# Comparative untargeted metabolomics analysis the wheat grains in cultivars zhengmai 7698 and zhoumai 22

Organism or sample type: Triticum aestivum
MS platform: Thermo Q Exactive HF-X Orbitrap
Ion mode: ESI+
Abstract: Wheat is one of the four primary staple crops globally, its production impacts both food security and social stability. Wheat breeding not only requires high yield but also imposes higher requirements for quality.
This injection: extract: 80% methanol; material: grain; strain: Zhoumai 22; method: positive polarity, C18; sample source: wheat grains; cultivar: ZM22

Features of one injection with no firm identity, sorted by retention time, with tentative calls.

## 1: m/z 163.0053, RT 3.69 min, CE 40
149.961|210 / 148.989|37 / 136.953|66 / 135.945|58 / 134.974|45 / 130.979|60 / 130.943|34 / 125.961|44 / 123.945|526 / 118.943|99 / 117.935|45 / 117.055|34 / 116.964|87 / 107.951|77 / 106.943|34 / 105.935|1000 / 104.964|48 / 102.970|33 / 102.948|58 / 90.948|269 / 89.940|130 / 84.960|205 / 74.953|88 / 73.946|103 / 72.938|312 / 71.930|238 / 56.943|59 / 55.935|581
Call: Likely inorganic or metal-containing ion. Estimated probability 0.80. The spectrum may be mixed.

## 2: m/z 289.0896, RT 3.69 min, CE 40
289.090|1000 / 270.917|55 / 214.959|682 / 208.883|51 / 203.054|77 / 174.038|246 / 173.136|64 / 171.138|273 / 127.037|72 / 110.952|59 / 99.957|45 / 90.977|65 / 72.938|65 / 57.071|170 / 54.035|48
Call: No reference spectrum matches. No formula scored well. Low-mass fragments fit 57.071 C4H9+. The spectrum may be mixed.

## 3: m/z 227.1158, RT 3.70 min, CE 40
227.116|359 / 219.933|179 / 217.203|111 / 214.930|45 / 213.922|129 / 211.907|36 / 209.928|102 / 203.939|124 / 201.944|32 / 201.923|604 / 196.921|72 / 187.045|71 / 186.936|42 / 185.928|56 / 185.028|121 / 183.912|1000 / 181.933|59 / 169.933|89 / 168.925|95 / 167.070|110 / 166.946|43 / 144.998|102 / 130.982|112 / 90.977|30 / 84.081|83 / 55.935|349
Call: Ion formula C12H16N2NaO+; adduct and structure open. This ion alone may not settle the call. Some main peaks are unassigned, so the spectrum may be mixed. The spectrum may be mixed.

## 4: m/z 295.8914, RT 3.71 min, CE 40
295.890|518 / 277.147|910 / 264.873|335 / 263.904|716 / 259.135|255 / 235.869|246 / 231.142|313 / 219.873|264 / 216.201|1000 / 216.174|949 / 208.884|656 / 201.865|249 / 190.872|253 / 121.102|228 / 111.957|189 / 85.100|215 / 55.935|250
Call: Likely inorganic or metal-containing ion. This scan alone may not settle the call. Estimated probability 0.78. The spectrum may be mixed.

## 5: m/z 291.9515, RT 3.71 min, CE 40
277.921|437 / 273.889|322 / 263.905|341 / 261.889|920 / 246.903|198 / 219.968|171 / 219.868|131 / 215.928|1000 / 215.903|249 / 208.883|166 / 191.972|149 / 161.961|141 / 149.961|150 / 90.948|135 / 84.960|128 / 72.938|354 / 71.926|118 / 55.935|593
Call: Likely inorganic or metal-containing ion. Estimated probability 0.80. The spectrum may be mixed.

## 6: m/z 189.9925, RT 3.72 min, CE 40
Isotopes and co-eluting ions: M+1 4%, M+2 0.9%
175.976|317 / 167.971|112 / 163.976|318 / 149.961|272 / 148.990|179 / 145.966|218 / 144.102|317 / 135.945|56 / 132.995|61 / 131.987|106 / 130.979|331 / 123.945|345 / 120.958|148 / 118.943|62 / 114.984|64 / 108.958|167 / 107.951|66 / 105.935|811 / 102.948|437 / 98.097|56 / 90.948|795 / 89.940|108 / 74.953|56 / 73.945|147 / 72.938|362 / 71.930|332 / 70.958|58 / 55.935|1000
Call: Likely inorganic or metal-containing ion. Estimated probability 0.80.

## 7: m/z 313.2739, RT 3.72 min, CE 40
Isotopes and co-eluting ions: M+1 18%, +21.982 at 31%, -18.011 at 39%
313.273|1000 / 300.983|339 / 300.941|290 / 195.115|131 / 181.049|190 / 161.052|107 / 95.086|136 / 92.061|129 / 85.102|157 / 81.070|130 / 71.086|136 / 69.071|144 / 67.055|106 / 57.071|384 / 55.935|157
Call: Best ion formula, uncertain: C19H37O3+. This scan alone may not settle the call.

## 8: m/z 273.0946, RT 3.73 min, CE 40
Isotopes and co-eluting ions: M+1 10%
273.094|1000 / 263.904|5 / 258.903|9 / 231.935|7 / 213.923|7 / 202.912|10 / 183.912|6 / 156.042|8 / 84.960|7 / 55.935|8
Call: Likely inorganic or metal-containing ion. Estimated probability 0.80.

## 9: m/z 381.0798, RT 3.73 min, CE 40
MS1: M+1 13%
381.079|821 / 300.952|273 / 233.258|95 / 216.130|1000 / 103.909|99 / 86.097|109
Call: Likely inorganic or metal-containing ion. This scan alone may not settle the call. Estimated probability 0.78.

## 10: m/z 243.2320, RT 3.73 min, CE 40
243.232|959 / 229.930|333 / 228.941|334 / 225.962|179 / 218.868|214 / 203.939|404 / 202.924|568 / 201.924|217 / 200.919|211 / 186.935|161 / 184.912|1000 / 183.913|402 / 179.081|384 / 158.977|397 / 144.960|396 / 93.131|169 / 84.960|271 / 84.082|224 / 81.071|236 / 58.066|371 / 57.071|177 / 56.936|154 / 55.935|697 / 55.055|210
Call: Likely inorganic or metal-containing ion. Estimated probability 0.80. The spectrum may be mixed.

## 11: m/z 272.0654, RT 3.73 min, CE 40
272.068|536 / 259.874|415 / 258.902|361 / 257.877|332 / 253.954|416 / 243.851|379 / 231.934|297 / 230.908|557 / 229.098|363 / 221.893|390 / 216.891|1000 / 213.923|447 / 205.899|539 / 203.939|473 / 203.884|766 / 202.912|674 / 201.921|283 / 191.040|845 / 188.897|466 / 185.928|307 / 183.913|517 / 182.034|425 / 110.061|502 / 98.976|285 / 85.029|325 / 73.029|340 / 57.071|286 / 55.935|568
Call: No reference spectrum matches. No formula scored well. Low-mass fragments fit 110.061 C6H8NO+, 85.029 C4H5O2+, 73.029 C3H5O2+. The spectrum may be mixed.

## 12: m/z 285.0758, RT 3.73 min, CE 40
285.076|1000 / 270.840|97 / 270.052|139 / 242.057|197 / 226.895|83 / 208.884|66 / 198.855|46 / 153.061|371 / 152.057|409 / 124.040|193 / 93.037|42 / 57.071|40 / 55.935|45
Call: Ion formula C16H13O5+; adduct and structure open. This scan alone may not settle the call. The spectrum may be mixed.

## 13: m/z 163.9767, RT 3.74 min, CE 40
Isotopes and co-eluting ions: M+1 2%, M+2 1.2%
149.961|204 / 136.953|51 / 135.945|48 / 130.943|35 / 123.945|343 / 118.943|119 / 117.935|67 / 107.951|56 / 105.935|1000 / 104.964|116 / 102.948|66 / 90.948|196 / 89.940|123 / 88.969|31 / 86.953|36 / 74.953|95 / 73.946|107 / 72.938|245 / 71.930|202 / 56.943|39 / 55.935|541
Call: Likely inorganic or metal-containing ion. Estimated probability 0.80.

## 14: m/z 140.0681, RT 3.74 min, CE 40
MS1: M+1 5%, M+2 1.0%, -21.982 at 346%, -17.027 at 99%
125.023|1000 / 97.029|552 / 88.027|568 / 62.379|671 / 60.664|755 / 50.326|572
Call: Best ion formula, uncertain: C5H11NNaO2+. Possibly formed in the source. Some main peaks are unassigned, so the spectrum may be mixed.

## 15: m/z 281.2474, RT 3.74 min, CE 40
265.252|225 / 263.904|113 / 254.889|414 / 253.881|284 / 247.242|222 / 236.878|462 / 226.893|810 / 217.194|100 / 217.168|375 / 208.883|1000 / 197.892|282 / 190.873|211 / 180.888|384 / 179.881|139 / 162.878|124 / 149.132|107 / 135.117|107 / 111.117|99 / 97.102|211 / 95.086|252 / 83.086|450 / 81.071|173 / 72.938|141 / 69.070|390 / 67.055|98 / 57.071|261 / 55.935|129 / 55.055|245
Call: Best ion formula, uncertain: C18H33O2+. This spectrum alone may not be enough to confirm it. Some main peaks are unassigned, so the spectrum may be mixed. The spectrum may be mixed.

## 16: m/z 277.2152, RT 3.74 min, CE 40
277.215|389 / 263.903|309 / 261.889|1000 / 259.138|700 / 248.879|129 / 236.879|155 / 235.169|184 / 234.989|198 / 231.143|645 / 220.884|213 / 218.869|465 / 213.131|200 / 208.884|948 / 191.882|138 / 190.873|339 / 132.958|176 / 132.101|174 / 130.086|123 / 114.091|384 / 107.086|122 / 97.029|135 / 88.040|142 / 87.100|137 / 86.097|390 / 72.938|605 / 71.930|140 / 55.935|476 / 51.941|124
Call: Likely inorganic or metal-containing ion. This scan alone may not settle the call. Estimated probability 0.78. The spectrum may be mixed.

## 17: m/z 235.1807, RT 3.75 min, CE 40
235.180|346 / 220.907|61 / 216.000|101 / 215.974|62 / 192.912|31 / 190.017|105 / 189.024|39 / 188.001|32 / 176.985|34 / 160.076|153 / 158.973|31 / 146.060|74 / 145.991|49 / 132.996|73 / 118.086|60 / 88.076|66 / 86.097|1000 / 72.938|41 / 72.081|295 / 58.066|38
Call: Likely formula C14H22N2O ([M+H]+, ion C14H23N2O+). Class: Benzene and substituted derivatives. Estimated probability 0.89. The spectrum may be mixed.
Annotated peaks: 72.081: C4H10N+ | 86.097: C5H12N+ | 88.076: C4H10NO+ | 235.180: C14H23N2O+ precursor

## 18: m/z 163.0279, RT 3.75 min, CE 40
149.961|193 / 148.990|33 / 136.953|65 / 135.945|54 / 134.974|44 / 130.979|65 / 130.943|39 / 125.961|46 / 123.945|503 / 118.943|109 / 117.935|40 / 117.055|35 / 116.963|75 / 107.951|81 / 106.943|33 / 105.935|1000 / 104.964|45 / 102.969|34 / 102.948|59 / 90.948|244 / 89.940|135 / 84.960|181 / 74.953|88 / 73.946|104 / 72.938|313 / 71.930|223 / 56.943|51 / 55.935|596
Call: Likely inorganic or metal-containing ion. Estimated probability 0.80. The spectrum may be mixed.

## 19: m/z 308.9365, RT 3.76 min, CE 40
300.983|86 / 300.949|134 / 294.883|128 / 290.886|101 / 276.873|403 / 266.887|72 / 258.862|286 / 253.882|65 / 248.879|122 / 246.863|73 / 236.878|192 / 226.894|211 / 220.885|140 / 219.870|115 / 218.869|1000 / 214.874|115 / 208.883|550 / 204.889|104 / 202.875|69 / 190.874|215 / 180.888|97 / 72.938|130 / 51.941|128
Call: Likely inorganic or metal-containing ion. Estimated probability 0.80. The spectrum may be mixed.
